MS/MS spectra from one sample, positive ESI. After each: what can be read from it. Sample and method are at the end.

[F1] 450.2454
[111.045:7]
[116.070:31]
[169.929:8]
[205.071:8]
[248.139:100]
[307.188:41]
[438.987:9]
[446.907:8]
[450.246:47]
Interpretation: Candidate ion formulas, none certain: C22H37NNaO7+ (69% of fragment height). Low-mass fragments fit 116.070 C5H10NO2+. It comes off at 3.0 min.

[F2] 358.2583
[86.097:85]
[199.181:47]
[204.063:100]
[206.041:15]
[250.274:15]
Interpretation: Best ion formula, uncertain: C19H36NO5+. Some main peaks are unassigned, so the spectrum may be mixed. It comes off at 3.1 min.

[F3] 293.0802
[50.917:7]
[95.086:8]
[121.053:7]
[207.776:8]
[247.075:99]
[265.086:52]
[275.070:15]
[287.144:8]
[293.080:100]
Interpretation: Ion C18H13O4+, likely [M+H]+ of C18H12O4; structure open. Estimated probability 0.86. It comes off at 3.2 min.
Fragment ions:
247.075 C17H11O2+ (CH2O2 lost)
265.086 C17H13O3+ (CO lost)
275.070 C18H11O3+ (H2O lost)
293.080 precursor
Candidates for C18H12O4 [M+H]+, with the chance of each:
0.45 Polyporic acid, O=C1C(O)=C(c2ccccc2)C(=O)C(O)=C1c1ccccc1
0.16 Tanshinol A, Cc1coc2c1C(=O)C(=O)c1c-2ccc2c(CO)cccc12
0.05 2,3-dihydroxy-2,3-dihydrochrysene-1,4-dione, O=C1c2ccc3c(ccc4ccccc43)c2C(=O)C(O)C1O
0.34 something else

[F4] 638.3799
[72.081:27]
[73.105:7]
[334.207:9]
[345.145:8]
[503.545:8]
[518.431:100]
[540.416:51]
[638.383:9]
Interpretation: Ion C31H57N3NaO7S+, likely [M+Na]+ of C31H57N3O7S; structure open. This ion alone may not settle the call. Estimated probability 0.81. It comes off at 3.7 min.
Fragment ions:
72.081 C4H10N+
518.431 C29H57N3NaO3+ (C2O4S lost)
540.416 C31H55N3NaO3+ (H2O4S lost)
638.383 precursor

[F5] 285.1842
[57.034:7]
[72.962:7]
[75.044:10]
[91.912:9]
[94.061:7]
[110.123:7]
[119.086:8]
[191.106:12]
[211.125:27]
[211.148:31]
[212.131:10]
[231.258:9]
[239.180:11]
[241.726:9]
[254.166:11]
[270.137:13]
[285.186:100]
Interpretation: Ion C19H25O2+, likely [M+H]+ of C19H24O2; structure open. It comes off at 3.8 min.

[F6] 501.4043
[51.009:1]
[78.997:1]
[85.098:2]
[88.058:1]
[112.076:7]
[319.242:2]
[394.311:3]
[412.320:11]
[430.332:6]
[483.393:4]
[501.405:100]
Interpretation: Best ion formula, uncertain: C31H53N2O3+. Estimated probability 0.67. It comes off at 4.0 min.
Fragment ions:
112.076 C6H10NO+
412.320 C27H42NO2+ (C4H11NO lost)
430.332 C27H44NO3+ (C4H9N lost)
483.393 C31H51N2O2+ (H2O lost)
501.405 precursor

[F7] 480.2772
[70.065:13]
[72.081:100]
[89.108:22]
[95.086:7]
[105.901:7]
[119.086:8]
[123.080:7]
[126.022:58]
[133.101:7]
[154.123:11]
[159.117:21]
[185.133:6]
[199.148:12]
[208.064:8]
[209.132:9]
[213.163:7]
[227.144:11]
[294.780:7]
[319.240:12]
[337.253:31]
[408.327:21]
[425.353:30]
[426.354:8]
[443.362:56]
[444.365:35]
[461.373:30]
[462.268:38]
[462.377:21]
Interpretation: Best ion formula, uncertain: C26H42NO5S+. Class: Steroids and steroid derivatives. Estimated probability 0.80. It comes off at 4.1 min.
Fragment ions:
70.065 C4H8N+
72.081 C4H10N+
95.086 C7H11+
119.086 C9H11+
123.080 C8H11O+
126.022 C2H8NO3S+
133.101 C10H13+
154.123 C9H16NO+
159.117 C12H15+
185.133 C14H17+
199.148 C15H19+
208.064 C7H14NO4S+
209.132 C16H17+
213.163 C16H21+
227.144 C16H19O+
337.253 C24H33O+ (C2H9NO4S lost)
462.268 C26H40NO4S+ (H2O lost)

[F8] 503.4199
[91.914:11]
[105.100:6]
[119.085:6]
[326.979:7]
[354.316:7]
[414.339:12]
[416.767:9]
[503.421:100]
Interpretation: Best ion formula, uncertain: C31H55N2O3+. A better scan would help confirm this. It comes off at 4.7 min.

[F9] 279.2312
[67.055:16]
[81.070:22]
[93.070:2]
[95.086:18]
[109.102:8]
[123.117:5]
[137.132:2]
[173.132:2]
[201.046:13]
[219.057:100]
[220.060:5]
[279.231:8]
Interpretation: Composition C18H31O2+; not identified further. It comes off at 4.8 min.

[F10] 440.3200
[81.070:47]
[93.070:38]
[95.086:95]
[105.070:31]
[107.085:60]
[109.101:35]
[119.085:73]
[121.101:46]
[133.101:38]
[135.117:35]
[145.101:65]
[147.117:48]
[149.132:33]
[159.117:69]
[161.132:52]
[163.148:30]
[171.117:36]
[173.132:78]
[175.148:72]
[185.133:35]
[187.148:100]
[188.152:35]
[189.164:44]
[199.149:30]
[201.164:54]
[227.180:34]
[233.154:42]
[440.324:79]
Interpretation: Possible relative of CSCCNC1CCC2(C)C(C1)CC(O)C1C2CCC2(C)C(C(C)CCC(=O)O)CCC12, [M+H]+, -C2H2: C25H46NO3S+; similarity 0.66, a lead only. Candidate ion formulas, none certain: C25H46NO3S+ (96% of fragment height); C21H46NO8+ (96% of fragment height). If right, neutral C25H45NO3S, [M+H]+. Assuming C25H46NO3S+: assigned ions: 233.154 C15H21O2+, 227.180 C17H23+, 201.164 C15H21+, 199.149 C15H19+, 189.164 C14H21+, 187.148 C14H19+, 185.133 C14H17+, 175.148 C13H19+, 173.132 C13H17+, 171.117 C13H15+, 163.148 C12H19+, 161.132 C12H17+, 159.117 C12H15+, 149.132 C11H17+, 147.117 C11H15+, 145.101 C11H13+, 135.117 C10H15+, 133.101 C10H13+, 121.101 C9H13+, 119.085 C9H11+, 109.101 C8H13+, 107.085 C8H11+, 105.070 C8H9+, 95.086 C7H11+, 93.070 C7H9+, 81.070 C6H9+. It comes off at 4.9 min.

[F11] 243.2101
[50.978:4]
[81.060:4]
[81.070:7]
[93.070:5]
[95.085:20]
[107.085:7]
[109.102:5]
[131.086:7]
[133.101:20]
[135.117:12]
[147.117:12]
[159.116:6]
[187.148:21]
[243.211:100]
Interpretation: Best ion formula, uncertain: C18H27+. A better scan would help confirm this. Estimated probability 0.88. It comes off at 5.2 min.
Fragment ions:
81.070 C6H9+ (C12H18 lost)
93.070 C7H9+ (C11H18 lost)
95.085 C7H11+ (C11H16 lost)
107.085 C8H11+ (C10H16 lost)
109.102 C8H13+ (C10H14 lost)
131.086 C10H11+ (C8H16 lost)
133.101 C10H13+ (C8H14 lost)
135.117 C10H15+ (C8H12 lost)
147.117 C11H15+ (C7H12 lost)
159.116 C12H15+ (C6H12 lost)
187.148 C14H19+ (C4H8 lost)
243.211 precursor

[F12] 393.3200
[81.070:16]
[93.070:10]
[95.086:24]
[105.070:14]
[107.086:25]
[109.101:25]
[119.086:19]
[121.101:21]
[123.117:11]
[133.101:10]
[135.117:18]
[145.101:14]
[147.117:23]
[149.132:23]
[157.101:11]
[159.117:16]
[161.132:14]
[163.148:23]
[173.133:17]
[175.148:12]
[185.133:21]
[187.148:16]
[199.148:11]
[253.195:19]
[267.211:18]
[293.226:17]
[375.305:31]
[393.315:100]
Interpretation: Low-mass fragments fit 173.133 C13H17+, 163.148 C12H19+, 161.132 C12H17+, 159.117 C12H15+, 157.101 C12H13+, 149.132 C11H17+, 147.117 C11H15+, 145.101 C11H13+, 135.117 C10H15+, 133.101 C10H13+, 123.117 C9H15+, 121.101 C9H13+, 119.086 C9H11+, 109.101 C8H13+, 107.086 C8H11+, 105.070 C8H9+, 95.086 C7H11+, 93.070 C7H9+, 81.070 C6H9+. It comes off at 6.1 min.

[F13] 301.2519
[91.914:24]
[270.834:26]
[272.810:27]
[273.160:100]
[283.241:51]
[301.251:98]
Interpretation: Best ion formula, uncertain: C21H33O+. It comes off at 6.6 min.

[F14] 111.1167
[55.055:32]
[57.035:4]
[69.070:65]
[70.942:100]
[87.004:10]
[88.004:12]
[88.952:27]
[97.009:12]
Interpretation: Composition C8H15+; not identified further. It comes off at 7.2 min.

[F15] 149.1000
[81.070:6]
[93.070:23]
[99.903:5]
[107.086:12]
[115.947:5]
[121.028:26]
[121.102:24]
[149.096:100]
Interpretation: No annotation. It comes off at 7.4 min.

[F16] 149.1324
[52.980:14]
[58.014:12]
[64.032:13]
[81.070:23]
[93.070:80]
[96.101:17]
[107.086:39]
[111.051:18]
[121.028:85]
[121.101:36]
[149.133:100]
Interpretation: Composition C11H17+; not identified further. Estimated probability 1.00. It comes off at 7.5 min.
Fragment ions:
81.070 C6H9+ (C5H8 lost)
93.070 C7H9+ (C4H8 lost)
107.086 C8H11+ (C3H6 lost)
121.101 C9H13+ (C2H4 lost)
149.133 precursor

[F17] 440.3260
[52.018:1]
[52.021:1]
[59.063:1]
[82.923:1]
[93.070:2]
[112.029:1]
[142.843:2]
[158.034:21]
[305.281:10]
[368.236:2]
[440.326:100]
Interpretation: Low-mass fragments fit 93.070 C7H9+, 52.018 C3H2N+. It comes off at 8.2 min.

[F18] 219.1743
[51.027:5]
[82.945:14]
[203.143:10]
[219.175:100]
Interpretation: Best ion formula, uncertain: C15H23O+. It comes off at 8.4 min.

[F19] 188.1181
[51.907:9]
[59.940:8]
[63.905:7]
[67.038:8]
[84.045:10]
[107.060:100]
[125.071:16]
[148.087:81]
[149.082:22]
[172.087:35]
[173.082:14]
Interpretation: Best ion formula, uncertain: C11H14N3+. This spectrum alone may not be enough to confirm it. Estimated probability 0.65. It comes off at 11.8 min.
Fragment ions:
107.060 C6H7N2+ (C5H7N lost)
148.087 C8H10N3+ (C3H4 lost)
172.087 C10H10N3+ (CH4 lost)

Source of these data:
Species: Mus musculus
Mass spectrometer: Q Exactive
Sample: method: C18 reverse phase, positive mode, Q Exactive; treatment: heat-killed Mycobacterium vaccae immunization (vs vehicle); latitude and longitude as deposited: 40.10 N, 107.25 W; setting: normal light:dark cycle; social defeat: SD; time: day -1; strain: C57BL/6N; material: feces
Project: ONR Primary - Stool
MassIVE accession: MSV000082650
